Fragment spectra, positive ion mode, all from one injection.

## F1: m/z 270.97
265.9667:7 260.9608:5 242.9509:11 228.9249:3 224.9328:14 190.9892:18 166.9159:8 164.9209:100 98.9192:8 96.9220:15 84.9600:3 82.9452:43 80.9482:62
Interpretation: Likely inorganic or metal-containing ion. Estimated probability 0.80. Observed at 35 s.

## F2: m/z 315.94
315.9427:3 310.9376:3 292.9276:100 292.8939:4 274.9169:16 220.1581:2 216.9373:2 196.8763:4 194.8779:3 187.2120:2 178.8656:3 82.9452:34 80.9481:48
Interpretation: Likely inorganic or metal-containing ion. Estimated probability 0.65. Observed at 37 s.

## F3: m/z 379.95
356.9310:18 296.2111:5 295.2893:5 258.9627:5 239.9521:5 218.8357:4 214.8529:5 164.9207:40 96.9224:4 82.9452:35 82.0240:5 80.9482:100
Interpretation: Likely inorganic or metal-containing ion. Estimated probability 0.80. Observed at 37 s.

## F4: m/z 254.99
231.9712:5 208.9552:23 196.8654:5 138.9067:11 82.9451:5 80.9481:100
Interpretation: Likely inorganic or metal-containing ion. Estimated probability 0.80. Observed at 38 s.

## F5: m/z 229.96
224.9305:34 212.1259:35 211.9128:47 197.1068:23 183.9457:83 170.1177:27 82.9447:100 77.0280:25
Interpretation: Likely inorganic or metal-containing ion. Estimated probability 0.65. Observed at 41 s.

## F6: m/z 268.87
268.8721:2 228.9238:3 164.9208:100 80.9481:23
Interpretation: Likely inorganic or metal-containing ion. Estimated probability 0.80. Observed at 43 s.

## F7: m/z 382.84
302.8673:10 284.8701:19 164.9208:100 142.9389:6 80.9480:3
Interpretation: Likely inorganic or metal-containing ion. Estimated probability 0.80. Observed at 43 s.

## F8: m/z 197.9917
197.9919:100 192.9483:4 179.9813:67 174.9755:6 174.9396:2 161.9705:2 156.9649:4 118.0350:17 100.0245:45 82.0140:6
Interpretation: No annotation. Observed at 48 s.

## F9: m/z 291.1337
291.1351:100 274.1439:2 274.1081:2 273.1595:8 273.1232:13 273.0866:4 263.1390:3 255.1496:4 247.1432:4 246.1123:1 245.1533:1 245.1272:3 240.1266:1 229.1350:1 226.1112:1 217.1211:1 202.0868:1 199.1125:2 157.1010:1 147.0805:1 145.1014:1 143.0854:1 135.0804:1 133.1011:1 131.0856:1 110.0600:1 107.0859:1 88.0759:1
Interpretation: Small ions: 157.1010 C12H13+, 145.1014 C11H13+, 143.0854 C11H11+, 135.0804 C9H11O+, 133.1011 C10H13+, 131.0856 C10H11+, 110.0600 C6H8NO+, 107.0859 C8H11+, 88.0759 C4H10NO+. Observed at 135 s.

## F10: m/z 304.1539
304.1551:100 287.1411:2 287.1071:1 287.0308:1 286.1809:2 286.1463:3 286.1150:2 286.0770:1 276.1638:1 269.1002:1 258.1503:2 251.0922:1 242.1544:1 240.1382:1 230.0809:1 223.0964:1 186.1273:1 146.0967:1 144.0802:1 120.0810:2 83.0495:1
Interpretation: Small ions: 146.0967 C10H12N+, 120.0810 C8H10N+, 83.0495 C5H7O+. Observed at 163 s.

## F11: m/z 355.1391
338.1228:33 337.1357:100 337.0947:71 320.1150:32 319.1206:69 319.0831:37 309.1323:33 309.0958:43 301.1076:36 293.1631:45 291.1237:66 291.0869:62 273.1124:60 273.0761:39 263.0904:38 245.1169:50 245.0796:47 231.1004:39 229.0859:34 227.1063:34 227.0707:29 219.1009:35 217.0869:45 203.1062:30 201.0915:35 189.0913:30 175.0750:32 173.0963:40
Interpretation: No confident match or formula. Observed at 180 s.

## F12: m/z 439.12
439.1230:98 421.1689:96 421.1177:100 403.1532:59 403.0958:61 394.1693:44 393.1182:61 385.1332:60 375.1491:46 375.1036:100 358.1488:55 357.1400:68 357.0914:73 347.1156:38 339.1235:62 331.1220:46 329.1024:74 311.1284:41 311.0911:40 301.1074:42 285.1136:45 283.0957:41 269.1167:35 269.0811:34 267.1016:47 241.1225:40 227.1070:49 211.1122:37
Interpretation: No annotation. Observed at 182 s.

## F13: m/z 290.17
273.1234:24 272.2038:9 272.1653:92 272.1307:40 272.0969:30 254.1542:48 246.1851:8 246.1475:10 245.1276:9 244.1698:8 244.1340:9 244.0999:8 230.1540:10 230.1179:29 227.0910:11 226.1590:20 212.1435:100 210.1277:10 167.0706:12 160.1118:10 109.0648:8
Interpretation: Small ions: 160.1118 C11H14N+, 109.0648 C7H9O+. Observed at 200 s.

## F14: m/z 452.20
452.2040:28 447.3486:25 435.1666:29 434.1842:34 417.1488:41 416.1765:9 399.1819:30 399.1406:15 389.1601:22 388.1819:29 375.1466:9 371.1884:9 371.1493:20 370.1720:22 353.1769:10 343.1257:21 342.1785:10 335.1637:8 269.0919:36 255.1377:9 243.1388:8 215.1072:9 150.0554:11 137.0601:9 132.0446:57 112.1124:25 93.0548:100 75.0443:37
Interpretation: Small ions: 137.0601 C8H9O2+, 112.1124 C7H14N+, 93.0548 C3H9O3+, 75.0443 C3H7O2+. Observed at 340 s.

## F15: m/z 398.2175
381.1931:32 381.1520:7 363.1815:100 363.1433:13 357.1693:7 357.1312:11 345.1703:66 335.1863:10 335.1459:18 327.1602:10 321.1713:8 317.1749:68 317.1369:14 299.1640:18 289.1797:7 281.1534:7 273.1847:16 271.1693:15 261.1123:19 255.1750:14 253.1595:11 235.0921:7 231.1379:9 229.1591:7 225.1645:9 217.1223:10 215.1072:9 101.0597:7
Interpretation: Small ions: 101.0597 C5H9O2+. Observed at 391 s.

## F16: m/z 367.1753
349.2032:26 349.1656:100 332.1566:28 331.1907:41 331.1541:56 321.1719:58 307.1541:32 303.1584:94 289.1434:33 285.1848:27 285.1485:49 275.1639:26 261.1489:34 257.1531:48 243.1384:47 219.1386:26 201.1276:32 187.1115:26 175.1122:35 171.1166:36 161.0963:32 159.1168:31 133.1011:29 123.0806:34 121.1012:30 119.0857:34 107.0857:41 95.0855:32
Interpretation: Small ions: 171.1166 C13H15+, 159.1168 C12H15+, 133.1011 C10H13+, 123.0806 C8H11O+, 121.1012 C9H13+, 119.0857 C9H11+, 107.0857 C8H11+, 95.0855 C7H11+. Observed at 415 s.

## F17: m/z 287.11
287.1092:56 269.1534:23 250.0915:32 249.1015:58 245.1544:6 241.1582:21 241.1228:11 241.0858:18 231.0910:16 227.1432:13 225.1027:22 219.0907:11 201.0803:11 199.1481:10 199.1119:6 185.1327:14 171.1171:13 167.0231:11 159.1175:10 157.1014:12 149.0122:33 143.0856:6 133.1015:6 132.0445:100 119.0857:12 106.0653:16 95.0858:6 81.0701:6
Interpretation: Probably not a sample metabolite as such: calcium adduct ion, CaC11H23N2O2S+. Estimated probability 0.51. Observed at 428 s.

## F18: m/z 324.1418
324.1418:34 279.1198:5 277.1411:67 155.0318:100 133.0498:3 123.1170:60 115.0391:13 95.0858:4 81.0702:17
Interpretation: Small ions: 123.1170 C9H15+, 115.0391 C5H7O3+, 81.0702 C6H9+. Observed at 583 s.

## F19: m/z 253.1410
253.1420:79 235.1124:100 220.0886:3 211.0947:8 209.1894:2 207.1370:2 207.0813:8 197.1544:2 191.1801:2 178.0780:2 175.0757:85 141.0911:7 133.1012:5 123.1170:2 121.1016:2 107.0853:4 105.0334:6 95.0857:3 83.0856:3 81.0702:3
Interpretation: Small ions: 141.0911 C8H13O2+. Observed at 586 s.

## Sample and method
Source given for the study: environmental samples
Acquired on: Q Exactive
Extract: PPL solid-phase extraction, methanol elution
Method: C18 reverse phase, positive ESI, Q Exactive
Latitude and longitude as deposited: 34.85 N, 121.45 W
Material: seawater dissolved organic matter
Data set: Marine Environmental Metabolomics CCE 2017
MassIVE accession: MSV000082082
